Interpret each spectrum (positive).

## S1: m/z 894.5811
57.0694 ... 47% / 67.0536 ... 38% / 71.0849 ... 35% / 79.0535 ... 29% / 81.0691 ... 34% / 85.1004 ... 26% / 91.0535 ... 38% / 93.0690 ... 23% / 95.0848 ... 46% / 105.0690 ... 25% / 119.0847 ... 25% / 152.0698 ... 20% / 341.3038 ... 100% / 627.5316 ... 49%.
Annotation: Low-mass fragments fit 95.0848 C7H11+, 91.0535 C7H7+, 57.0694 C4H9+. Formula: undetermined. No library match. Elutes at 14.0 min.

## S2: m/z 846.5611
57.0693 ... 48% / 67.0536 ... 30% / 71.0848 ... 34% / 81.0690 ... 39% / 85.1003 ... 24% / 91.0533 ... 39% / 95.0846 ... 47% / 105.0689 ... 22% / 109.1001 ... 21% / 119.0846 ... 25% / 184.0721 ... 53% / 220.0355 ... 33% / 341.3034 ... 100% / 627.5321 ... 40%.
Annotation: Low-mass fragments fit 95.0846 C7H11+, 91.0533 C7H7+, 57.0693 C4H9+. Formula: undetermined. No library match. Elutes at 14.0 min.

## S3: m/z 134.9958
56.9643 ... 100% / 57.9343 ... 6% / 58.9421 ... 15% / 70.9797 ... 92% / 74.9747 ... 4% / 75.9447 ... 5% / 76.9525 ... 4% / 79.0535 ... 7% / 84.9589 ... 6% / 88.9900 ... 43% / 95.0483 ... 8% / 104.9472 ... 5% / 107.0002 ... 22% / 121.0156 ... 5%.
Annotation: Probably not a sample metabolite as such: calcium adduct ion, CaC2H7O4+. (p = 0.93). Elutes at 13.9 min.

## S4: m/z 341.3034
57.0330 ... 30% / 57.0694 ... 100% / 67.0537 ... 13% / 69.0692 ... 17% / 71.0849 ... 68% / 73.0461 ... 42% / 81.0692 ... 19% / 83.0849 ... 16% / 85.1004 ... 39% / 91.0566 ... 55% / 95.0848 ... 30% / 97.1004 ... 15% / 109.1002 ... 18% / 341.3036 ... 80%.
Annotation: Fragment formulas: 71.0849 C5H11+, 57.0694 C4H9+. Probably MG 18:0, C21H42O4, as [M+H-H2O]+. (p = 0.83). Elutes at 13.9 min.

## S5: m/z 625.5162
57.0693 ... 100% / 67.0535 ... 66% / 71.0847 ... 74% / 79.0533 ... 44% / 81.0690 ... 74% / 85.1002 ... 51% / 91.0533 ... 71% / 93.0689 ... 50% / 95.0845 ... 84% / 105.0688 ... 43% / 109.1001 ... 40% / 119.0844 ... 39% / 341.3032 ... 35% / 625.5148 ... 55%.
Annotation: C41H69O4+; most likely C41H70O5 as [M+H-H2O]+. No structure assigned. Likely class: Glycerolipids. (p = 0.89). Elutes at 13.8 min.

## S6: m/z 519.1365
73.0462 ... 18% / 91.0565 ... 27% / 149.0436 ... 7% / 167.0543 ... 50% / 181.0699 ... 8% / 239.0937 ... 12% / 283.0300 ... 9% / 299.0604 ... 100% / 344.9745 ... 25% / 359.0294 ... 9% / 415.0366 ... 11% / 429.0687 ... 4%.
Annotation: Reads as siloxane background ion. (p = 0.95). Elutes at 13.9 min.

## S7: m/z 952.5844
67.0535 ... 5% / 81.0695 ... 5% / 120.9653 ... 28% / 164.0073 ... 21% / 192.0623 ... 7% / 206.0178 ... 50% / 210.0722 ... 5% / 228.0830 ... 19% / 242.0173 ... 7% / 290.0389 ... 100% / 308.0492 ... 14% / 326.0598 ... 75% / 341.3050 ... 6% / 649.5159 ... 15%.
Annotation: [M+Na]+ of C49H88NO13P; a weak lead is CCCCCC=CCC=CCC=CCC=CCCCC(=O)OC(COC(=O)CCCCCCCCCCCCCCCCC)COP(=O)(O)OCCNCC1(O)OCC(O)C(O)C1O or something close to it. (p = 0.52). Elutes at 13.9 min.
Possible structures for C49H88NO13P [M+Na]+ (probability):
CCCCCC=CCC=CCC=CCC=CCCCC(=O)OC(COC(=O)CCCCCCCCCCCCCCCCC)COP(=O)(O)OCCNCC1(O)OCC(O)C(O)C1O (0.36)
CCCCCC=CCC=CCC=CCC=CCCCCCC(=O)OC(COC(=O)CCCCCCCCCCCCCCC)COP(=O)(O)OCCNCC1(O)OCC(O)C(O)C1O (0.03)
something else (0.61)

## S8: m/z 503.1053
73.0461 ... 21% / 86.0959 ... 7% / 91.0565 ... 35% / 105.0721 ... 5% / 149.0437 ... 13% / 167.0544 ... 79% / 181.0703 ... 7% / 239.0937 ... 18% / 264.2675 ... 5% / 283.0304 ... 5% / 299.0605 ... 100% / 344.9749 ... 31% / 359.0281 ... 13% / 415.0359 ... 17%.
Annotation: Reads as siloxane background ion. (p = 0.95). Elutes at 13.9 min.

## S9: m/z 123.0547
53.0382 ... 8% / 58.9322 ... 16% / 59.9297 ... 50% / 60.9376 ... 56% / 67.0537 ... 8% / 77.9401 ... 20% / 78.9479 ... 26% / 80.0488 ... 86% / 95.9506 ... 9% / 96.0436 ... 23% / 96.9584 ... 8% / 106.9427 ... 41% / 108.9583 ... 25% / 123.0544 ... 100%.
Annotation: Losses from the precursor: HCN to 96.0436, HNCO to 80.0488. Tentative composition C6H7N2O+. The call may need more than this one scan. Elutes at 13.8 min.

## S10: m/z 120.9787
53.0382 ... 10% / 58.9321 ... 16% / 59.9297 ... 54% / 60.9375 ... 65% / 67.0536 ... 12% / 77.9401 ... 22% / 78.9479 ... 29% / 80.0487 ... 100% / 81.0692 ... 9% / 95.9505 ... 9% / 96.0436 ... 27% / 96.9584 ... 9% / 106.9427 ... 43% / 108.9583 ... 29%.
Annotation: Reads as inorganic or metal-containing ion. This scan alone may not settle the call. (p = 0.78). Elutes at 13.9 min.

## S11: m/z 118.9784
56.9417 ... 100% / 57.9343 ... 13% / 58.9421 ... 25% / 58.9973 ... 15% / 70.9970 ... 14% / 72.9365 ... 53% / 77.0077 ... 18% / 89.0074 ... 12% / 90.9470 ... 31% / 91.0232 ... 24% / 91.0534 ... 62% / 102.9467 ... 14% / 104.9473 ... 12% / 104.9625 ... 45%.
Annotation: Reads as inorganic or metal-containing ion. (p = 0.80). Elutes at 13.8 min.

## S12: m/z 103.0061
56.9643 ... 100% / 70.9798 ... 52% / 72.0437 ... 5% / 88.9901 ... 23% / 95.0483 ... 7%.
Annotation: Probably not a sample metabolite as such: calcium adduct ion, CaC2H7O2+. (p = 0.87). Elutes at 13.9 min.

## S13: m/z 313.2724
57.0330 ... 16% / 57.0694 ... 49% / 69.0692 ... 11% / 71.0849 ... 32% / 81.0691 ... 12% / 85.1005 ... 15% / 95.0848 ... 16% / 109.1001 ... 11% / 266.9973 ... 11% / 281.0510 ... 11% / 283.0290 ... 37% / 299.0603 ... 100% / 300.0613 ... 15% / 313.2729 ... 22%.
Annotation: Low-mass fragments fit 71.0849 C5H11+, 57.0694 C4H9+, 57.0330 C3H5O+. Formula: undetermined. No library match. Elutes at 13.8 min.

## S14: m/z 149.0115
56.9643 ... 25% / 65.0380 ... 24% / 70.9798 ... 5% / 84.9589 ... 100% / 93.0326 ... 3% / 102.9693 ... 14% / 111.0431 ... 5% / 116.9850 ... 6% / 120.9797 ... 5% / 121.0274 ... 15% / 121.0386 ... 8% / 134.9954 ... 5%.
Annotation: Probably not a sample metabolite as such: calcium adduct ion, CaC3H9O4+. This scan alone may not settle the call. (p = 0.94). Elutes at 13.8 min.

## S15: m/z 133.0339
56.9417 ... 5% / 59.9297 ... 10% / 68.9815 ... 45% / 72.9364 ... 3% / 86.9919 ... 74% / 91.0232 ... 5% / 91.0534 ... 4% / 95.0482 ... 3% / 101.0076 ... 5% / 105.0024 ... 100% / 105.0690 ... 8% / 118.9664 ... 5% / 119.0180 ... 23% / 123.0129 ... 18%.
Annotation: Probably not a sample metabolite as such: magnesium adduct ion, MgC3H9O4+. (p = 0.97). Elutes at 13.9 min.

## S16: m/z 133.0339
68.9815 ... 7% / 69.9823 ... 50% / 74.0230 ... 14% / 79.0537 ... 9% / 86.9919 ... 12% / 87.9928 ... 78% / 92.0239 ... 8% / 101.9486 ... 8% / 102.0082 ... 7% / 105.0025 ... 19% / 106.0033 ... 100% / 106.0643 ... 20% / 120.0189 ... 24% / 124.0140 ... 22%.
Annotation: Probably not a sample metabolite as such: magnesium adduct ion, MgC3H9O4+. This scan alone may not settle the call. (p = 0.95). Elutes at 14.0 min.

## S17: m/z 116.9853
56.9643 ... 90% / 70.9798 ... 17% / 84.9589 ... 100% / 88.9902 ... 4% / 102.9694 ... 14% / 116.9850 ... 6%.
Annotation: Reads as inorganic or metal-containing ion. (p = 0.80). Elutes at 13.8 min.

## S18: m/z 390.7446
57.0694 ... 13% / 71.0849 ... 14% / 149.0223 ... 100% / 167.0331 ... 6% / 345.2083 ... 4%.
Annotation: Low-mass fragments fit 71.0849 C5H11+, 57.0694 C4H9+. Formula: undetermined. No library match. Elutes at 13.8 min.

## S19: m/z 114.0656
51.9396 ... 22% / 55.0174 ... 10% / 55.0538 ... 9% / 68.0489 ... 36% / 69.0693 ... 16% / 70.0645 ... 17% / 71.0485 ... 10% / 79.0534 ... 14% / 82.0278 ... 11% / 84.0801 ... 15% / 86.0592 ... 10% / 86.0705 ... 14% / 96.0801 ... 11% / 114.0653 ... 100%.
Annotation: Losses from the precursor: CO to 86.0705. Assigned ions: 86.0705 C3H8N3+, 55.0174 C3H3O+. C4H8N3O+; most likely C4H7N3O as [M+H]+. No structure assigned. Elutes at 13.8 min.

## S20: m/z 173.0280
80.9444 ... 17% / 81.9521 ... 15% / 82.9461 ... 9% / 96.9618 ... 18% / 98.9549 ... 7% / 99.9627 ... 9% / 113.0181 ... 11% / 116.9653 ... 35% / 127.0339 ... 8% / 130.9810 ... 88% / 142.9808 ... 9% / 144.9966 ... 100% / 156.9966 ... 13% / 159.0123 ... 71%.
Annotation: Reads as inorganic or metal-containing ion. This scan alone may not settle the call. (p = 0.78). Elutes at 13.9 min.

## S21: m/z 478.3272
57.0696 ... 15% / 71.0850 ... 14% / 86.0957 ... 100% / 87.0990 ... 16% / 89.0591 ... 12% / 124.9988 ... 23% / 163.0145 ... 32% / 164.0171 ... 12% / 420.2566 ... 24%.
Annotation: A weak lead: LPC 16:0, C24H50NO7P, [M+H-H2O]+. (p = 0.53). Elutes at 13.9 min.

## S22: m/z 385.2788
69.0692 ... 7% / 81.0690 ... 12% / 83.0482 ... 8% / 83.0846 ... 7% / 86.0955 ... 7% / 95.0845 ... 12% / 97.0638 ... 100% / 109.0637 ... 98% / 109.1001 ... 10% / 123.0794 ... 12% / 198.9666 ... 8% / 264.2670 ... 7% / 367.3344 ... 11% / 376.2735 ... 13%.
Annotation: Low-mass fragments fit 123.0794 C8H11O+, 95.0845 C7H11+, 81.0690 C6H9+. Formula candidates: C19H37N4O4+ (score 0.35, explains 83%). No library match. Elutes at 13.8 min.

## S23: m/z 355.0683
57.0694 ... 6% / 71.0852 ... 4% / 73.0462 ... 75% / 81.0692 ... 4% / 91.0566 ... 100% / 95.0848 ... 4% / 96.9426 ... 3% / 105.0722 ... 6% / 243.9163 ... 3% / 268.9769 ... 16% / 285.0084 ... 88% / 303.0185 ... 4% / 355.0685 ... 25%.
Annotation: Reads as siloxane background ion. (p = 0.95). Elutes at 13.9 min.

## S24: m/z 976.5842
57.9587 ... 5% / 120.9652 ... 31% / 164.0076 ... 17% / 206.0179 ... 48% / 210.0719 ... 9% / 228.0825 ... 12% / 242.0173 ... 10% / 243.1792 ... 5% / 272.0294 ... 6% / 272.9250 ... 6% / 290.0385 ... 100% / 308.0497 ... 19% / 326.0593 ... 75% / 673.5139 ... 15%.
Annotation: Tentative composition C51H88NNaO13P+. Another ion of the same compound would help confirm this. (p = 0.60). Elutes at 13.9 min.

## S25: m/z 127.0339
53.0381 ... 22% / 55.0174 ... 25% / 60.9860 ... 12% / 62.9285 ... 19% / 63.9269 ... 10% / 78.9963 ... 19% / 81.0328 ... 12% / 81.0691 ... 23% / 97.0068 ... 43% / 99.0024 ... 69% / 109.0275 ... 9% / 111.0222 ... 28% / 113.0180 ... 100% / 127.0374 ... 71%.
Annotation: Losses from the precursor: C2H4 to 99.0024. Low-mass fragments fit 53.0381 C4H5+. Formula: undetermined. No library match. Elutes at 13.9 min.

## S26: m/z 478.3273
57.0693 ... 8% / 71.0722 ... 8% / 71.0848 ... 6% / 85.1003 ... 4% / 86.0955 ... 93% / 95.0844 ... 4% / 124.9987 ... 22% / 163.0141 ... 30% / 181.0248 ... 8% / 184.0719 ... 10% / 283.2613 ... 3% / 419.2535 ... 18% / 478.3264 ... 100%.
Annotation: Losses from the precursor: C3H9N to 419.2535. Peaks explained: 419.2535 C21H40O6P+, 184.0719 C5H15NO4P+, 163.0141 C5H8O4P+, 124.9987 C2H6O4P+, 86.0955 C5H12N+, 57.0693 C4H9+. A weak lead: LPC 16:0, C24H50NO7P, [M+H-H2O]+. (p = 0.56). Elutes at 13.8 min.

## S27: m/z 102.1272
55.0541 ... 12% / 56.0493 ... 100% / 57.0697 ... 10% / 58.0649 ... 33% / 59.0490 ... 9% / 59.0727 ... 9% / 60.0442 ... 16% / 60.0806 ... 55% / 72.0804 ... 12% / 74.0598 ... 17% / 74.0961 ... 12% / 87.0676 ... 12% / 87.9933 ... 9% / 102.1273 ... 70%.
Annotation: Losses from the precursor: C2H4 to 74.0961, C3H6 to 60.0806. Ion formula C6H16N+; adduct and structure open. Elutes at 13.9 min.

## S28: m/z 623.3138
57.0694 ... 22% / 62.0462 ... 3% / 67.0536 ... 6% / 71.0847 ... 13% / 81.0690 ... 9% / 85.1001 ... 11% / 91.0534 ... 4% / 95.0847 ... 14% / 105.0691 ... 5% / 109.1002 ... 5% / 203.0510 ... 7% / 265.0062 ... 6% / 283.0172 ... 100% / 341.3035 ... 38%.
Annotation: C27H53NaO12P+; most likely C27H53O12P as [M+Na]+. No structure assigned. Likely class: Glycerophospholipids. (p = 0.84). Elutes at 13.8 min.

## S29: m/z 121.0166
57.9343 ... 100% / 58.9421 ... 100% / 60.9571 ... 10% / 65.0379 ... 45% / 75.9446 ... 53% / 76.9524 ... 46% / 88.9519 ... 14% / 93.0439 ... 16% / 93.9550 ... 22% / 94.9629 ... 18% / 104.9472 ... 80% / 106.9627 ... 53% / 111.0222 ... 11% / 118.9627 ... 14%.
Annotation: Reads as inorganic or metal-containing ion. (p = 0.80). Elutes at 13.8 min.

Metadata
Acquired on: Orbitrap Fusion Lumos
Method: C18 HSS T3, positive mode
Run type: blank
Project: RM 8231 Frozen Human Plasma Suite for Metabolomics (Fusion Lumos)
